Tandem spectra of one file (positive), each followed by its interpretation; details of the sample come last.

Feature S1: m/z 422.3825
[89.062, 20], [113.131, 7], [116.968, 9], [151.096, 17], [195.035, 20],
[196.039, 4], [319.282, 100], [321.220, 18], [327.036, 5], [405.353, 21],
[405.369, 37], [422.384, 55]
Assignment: Composition C23H52NO5+; not identified further. This scan alone may not settle the call. RT = 2.8 min

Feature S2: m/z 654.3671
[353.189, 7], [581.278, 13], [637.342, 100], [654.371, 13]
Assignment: Precursor loses NH3 to 637.342. Ranked ion formulas (unconfirmed): C40H49FN3O4+ (100% of fragment height). RT = 3.4 min

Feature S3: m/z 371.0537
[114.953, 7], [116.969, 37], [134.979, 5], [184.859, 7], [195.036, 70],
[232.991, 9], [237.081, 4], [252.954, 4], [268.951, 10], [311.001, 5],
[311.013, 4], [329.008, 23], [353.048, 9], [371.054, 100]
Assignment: Reads as metal adduct ion. Confidence 0.78. RT = 2.8 min

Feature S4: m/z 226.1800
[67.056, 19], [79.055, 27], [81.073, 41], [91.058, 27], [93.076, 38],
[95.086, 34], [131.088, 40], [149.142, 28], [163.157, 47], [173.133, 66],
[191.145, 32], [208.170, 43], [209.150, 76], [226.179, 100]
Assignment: Precursor loses H2O to 208.170. By mass alone: 95.086 C7H11+, 79.055 C6H7+. RT = 3.0 min

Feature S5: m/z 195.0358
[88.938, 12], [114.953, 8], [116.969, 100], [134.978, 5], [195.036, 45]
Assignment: Reads as inorganic or metal-containing ion. Confidence 0.80. RT = 3.1 min

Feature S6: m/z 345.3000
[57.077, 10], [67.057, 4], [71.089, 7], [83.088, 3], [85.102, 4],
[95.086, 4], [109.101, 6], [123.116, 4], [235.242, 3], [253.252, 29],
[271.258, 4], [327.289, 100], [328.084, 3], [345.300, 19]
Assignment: Tentatively the lipid MG 17:0 (C20H40O4, [M+H]+). Confidence 0.62. RT = 3.2 min.
Peak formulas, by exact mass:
- 85.102 C6H13+
- 95.086 C7H11+
- 109.101 C8H13+
- 123.116 C9H15+
- 253.252 C17H33O+ (C3H8O3 lost)
- 327.289 C20H39O3+ (H2O lost)
- 345.300 precursor

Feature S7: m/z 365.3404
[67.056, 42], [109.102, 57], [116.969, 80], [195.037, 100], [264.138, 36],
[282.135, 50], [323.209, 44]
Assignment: Composition C24H45O2+; not identified further. This ion alone may not settle the call. RT = 3.6 min

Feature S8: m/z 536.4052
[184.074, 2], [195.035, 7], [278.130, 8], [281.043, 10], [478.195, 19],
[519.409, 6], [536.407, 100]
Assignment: Composition C28H59NO6P+; not identified further. This scan alone may not settle the call. RT = 2.9 min

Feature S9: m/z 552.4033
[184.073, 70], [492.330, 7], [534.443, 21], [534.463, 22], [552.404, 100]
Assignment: Likely the lipid PC O-20:0 (C28H58NO7P, [M+H]+). Confidence 0.74. RT = 3.1 min.
Peak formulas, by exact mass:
- 184.073 C5H15NO4P+
- 552.404 precursor

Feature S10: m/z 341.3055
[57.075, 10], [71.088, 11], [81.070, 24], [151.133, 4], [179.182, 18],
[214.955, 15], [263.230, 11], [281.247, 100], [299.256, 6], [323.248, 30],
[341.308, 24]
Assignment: Tentative composition C21H41O3+. This scan alone may not settle the call. Confidence 0.75. RT = 3.0 min.
Peak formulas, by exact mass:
- 81.070 C6H9+
- 281.247 C18H33O2+ (C3H8O lost)
- 341.308 precursor

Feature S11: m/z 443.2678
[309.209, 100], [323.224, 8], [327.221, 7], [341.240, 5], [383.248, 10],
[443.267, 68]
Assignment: Precursor loses C2H4O2 to 383.248. Ranked ion formulas (unconfirmed): C21H39N4O4S+ (100% of fragment height). RT = 3.2 min

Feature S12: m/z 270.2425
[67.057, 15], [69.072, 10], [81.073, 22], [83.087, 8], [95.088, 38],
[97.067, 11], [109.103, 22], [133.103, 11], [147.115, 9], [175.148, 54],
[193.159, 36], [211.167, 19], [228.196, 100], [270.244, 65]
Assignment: Composition C16H32NO2+; not identified further. This scan alone may not settle the call. Confidence 0.96. RT = 3.0 min.
Peak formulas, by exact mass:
- 83.087 C6H11+
- 175.148 C13H19+ (C3H13NO2 lost)
- 193.159 C13H21O+ (C3H11NO lost)
- 228.196 C13H26NO2+ (C3H6 lost)
- 270.244 precursor

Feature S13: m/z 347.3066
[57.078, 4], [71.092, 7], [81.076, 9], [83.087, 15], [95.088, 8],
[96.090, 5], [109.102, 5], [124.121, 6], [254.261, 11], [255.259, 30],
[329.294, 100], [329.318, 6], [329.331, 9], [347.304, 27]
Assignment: Tentative composition C20H41O4+. What was isolated is the M+2 isotope of that ion. RT = 3.2 min

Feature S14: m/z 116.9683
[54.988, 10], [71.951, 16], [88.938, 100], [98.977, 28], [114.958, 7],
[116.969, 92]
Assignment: Reads as inorganic or metal-containing ion. Confidence 0.80. RT = 3.1 min

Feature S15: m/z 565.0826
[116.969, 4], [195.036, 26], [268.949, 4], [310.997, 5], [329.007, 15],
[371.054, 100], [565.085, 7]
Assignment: Ranked ion formulas (unconfirmed): C16H27N2O16P2+ (93% of fragment height). RT = 3.4 min

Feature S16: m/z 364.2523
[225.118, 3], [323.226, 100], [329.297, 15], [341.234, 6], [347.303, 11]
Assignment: Ranked ion formulas (unconfirmed): C18H38NO4S+ (41% of fragment height). RT = 3.2 min

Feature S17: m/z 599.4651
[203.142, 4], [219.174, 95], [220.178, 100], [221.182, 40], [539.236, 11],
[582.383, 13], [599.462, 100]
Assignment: Tentative composition C36H64NaO5+. This ion alone may not settle the call. RT = 3.2 min

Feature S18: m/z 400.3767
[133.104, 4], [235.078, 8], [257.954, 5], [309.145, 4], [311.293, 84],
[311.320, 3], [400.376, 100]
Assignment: Composition C24H50NO3+; not identified further. This scan alone may not settle the call. Confidence 0.91. RT = 2.9 min.
Peak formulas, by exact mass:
- 311.293 C20H39O2+ (C4H11NO lost)
- 400.376 precursor

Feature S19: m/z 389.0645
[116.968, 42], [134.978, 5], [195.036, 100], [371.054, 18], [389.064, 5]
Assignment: The ion at 195.036 would be the monomer if this is a proton-bound dimer. Precursor loses H2O to 371.054. RT = 2.8 min

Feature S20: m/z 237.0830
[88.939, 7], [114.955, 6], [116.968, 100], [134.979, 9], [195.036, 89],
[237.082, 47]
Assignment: Probably not a sample metabolite as such: calcium adduct ion, CaC8H21O3S+. Confidence 0.93. RT = 3.1 min

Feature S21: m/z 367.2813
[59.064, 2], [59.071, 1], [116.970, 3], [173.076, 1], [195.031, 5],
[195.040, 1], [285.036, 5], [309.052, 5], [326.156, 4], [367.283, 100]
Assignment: Tentative composition C20H40NaO4+. This ion alone may not settle the call. RT = 3.3 min

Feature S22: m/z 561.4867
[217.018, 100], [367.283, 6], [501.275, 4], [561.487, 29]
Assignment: Tentative composition C36H65O4+. This scan alone may not settle the call. Much of the strong signal is not assigned to this ion. RT = 3.2 min

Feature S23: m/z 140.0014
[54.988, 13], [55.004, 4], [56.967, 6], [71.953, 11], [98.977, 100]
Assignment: Reads as inorganic or metal-containing ion. Confidence 0.80. RT = 3.1 min

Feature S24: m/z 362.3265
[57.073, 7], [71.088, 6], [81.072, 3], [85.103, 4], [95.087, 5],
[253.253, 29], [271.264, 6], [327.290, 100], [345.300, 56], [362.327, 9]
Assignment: Likely the lipid MG 17:0 (C20H40O4, [M+NH4]+). Confidence 0.83. RT = 3.2 min.
Peak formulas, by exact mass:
- 253.253 C17H33O+
- 271.264 C17H35O2+ (C3H9NO2 lost)
- 327.290 C20H39O3+ (H2O + NH3 lost)
- 345.300 C20H41O4+ (NH3 lost)
- 362.327 precursor

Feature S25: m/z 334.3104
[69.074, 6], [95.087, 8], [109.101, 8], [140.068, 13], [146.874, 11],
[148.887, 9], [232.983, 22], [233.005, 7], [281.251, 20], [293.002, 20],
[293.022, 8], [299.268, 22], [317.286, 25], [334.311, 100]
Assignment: Composition C22H40NO+; not identified further. RT = 3.2 min

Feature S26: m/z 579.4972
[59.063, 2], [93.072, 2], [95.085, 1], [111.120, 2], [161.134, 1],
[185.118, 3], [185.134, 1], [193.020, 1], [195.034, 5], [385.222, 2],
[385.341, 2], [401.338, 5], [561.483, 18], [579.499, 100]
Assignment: Tentative composition C36H67O5+. This scan alone may not settle the call. RT = 3.0 min

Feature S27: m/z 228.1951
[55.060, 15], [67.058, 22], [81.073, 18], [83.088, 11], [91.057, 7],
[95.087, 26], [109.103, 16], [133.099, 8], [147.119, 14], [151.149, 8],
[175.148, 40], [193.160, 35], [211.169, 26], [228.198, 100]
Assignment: Composition C13H26NO2+; not identified further. This scan alone may not settle the call. RT = 3.3 min

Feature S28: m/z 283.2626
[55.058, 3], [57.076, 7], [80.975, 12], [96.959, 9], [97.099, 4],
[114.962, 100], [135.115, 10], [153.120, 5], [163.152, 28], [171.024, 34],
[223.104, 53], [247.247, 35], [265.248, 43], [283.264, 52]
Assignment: Tentative composition C18H35O2+. May be an in-source fragment. Much of the strong signal is not assigned to this ion. RT = 3.1 min

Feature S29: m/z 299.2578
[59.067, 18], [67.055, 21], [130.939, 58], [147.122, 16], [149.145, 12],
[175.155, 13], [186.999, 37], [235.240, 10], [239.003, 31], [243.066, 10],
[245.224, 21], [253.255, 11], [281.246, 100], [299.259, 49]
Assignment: C18H35O3+; most likely C18H34O3 as [M+H]+. No structure assigned. RT = 3.1 min

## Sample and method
Organism listed for the study: Homo sapiens/Rattus norvegicus
Sample: method: QTOF positive mode
Study: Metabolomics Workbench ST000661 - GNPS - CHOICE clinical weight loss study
